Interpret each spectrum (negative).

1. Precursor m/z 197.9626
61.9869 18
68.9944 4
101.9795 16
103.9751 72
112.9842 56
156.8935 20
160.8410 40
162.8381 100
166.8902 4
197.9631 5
Likely inorganic or metal-containing ion. (p = 0.80) The spectrum may be mixed. Elutes at 35.3 min. CE 21.5.

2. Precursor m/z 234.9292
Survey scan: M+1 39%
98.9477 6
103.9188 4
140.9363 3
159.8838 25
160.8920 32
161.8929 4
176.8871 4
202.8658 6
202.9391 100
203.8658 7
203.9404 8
Likely inorganic or metal-containing ion. (p = 0.80). Elutes at 35.3 min. CE 21.5.

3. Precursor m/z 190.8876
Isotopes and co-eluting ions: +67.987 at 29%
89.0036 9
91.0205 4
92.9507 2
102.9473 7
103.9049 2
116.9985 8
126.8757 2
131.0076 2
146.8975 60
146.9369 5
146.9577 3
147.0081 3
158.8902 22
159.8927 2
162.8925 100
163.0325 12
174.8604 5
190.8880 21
Likely inorganic or metal-containing ion. (p = 0.80). Elutes at 35.3 min. CE 21.5.

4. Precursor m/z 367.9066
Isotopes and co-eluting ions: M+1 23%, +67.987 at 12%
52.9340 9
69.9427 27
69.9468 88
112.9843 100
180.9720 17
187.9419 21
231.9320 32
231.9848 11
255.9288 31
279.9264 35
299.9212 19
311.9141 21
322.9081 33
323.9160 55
Likely inorganic or metal-containing ion. (p = 0.80). Elutes at 35.3 min. CE 21.5.

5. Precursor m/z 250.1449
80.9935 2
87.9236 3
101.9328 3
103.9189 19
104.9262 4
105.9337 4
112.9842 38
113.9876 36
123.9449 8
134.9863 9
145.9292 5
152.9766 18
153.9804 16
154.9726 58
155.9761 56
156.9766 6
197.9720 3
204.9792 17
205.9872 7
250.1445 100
Likely inorganic or metal-containing ion. (p = 0.80) The spectrum may be mixed. Elutes at 35.3 min. CE 21.5.

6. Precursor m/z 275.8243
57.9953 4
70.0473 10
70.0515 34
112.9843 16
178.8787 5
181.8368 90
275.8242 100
Likely inorganic or metal-containing ion. (p = 0.80). Elutes at 35.3 min. CE 21.5.

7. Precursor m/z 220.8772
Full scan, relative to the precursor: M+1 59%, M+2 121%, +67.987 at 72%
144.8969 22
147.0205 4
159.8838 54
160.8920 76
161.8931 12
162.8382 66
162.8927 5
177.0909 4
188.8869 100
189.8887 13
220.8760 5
Likely inorganic or metal-containing ion. (p = 0.80). Elutes at 35.3 min. CE 21.5.

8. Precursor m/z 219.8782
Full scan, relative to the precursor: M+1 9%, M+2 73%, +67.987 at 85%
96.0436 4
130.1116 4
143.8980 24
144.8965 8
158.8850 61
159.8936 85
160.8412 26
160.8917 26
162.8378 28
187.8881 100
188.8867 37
Likely inorganic or metal-containing ion. (p = 0.80). Elutes at 35.3 min. CE 21.5.

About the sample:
Source: Solanum lycopersicum
Instrument: Thermo Q Exactive Plus Orbitrap
Method: C30 reversed phase, negative mode
Material: roots
Extract: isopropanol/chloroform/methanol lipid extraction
Treatment: hypoxia (48 h waterlogging)
Strain: Moneymaker
Run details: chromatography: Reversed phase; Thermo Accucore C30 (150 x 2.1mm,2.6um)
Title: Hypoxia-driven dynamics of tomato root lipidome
